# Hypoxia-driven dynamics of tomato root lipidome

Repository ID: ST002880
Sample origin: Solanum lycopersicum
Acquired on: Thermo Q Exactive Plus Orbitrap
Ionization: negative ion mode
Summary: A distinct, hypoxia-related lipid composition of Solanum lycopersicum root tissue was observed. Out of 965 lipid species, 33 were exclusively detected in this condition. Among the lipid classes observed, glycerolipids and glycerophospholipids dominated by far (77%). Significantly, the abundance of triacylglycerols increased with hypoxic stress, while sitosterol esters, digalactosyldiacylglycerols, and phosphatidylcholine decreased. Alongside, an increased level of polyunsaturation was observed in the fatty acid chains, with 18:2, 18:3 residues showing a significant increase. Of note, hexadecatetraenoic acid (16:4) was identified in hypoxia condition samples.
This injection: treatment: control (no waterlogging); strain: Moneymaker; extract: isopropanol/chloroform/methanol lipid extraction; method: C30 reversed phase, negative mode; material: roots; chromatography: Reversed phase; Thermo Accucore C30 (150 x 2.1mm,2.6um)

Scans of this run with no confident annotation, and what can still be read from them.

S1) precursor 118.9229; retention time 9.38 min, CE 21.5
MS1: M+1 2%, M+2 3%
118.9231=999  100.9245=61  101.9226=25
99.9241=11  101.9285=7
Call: Reads as inorganic or metal-containing ion. Confidence 0.80.

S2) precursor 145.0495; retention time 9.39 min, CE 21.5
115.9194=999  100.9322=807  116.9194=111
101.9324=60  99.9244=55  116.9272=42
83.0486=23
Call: Reads as inorganic or metal-containing ion. Confidence 0.80. The spectrum may be mixed.

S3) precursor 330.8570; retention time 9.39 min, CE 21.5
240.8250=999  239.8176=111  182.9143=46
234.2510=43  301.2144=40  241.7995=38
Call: Reads as inorganic or metal-containing ion. Confidence 0.65.

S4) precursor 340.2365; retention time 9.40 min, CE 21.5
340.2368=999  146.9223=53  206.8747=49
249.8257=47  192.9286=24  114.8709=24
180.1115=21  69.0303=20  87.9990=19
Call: Composition C23H31O2-; not identified further. What was isolated is the M+1 isotope of that ion.

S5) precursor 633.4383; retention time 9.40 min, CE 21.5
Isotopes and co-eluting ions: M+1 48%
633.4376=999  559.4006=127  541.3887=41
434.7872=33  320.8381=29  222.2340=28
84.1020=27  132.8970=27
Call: Best ion formula, uncertain: C37H61O8-. Confidence 0.74.
Peak formulas, by exact mass: 633.4376 = precursor; 559.4006 = C34H55O6- (loss of C3H6O2); 541.3887 = C34H53O5- (loss of C3H8O3)

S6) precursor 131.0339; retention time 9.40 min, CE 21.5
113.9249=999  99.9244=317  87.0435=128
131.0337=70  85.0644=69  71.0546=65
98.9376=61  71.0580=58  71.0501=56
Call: No confident formula. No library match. The spectrum may be mixed.

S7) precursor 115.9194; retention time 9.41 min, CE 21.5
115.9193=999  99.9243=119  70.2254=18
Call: Reads as inorganic or metal-containing ion. A better scan would help confirm this. Confidence 0.78.

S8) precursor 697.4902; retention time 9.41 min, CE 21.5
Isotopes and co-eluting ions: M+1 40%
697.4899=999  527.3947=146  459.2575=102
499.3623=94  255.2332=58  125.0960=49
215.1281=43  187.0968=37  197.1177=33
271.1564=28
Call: Best ion formula, uncertain: C39H69O10-.

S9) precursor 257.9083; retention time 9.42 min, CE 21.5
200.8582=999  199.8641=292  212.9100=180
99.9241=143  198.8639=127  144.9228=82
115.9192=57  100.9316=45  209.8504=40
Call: Reads as inorganic or metal-containing ion. Confidence 0.80.

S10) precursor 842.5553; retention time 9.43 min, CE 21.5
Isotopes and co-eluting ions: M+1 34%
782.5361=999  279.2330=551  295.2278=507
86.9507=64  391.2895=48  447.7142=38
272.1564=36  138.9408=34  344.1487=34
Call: Likely formula C44H80NO9P ([M+HCOO]-, ion C45H81NO11P-). Class: Glycerophospholipids. Confidence 0.98.
Peak formulas, by exact mass: 782.5361 = C43H77NO9P- (loss of C2H4O2); 295.2278 = C18H31O3-; 279.2330 = C18H31O2-

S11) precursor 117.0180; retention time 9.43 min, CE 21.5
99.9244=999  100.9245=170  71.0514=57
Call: Reads as inorganic or metal-containing ion. A better scan would help confirm this. Confidence 0.78. The spectrum may be mixed.

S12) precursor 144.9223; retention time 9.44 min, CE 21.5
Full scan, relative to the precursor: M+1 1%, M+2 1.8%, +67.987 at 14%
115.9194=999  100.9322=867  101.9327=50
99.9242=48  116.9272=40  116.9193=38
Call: Reads as inorganic or metal-containing ion. Confidence 0.80.

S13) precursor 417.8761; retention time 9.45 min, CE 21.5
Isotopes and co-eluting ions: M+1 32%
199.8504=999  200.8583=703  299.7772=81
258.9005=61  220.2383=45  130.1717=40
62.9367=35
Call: Reads as inorganic or metal-containing ion. Confidence 0.80.

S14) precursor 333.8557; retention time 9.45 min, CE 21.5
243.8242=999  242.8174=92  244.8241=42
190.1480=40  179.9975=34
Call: Reads as inorganic or metal-containing ion. A better scan would help confirm this. Confidence 0.78.

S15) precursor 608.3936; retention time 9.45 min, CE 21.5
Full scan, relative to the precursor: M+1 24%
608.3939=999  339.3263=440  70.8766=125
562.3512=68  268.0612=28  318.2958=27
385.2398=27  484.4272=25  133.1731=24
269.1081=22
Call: Best ion formula, uncertain: C30H59NO9P-. Confidence 0.54.
Peak formulas, by exact mass: 608.3939 = precursor; 562.3512 = C28H53NO8P- (loss of C2H6O); 339.3263 = C22H43O2-
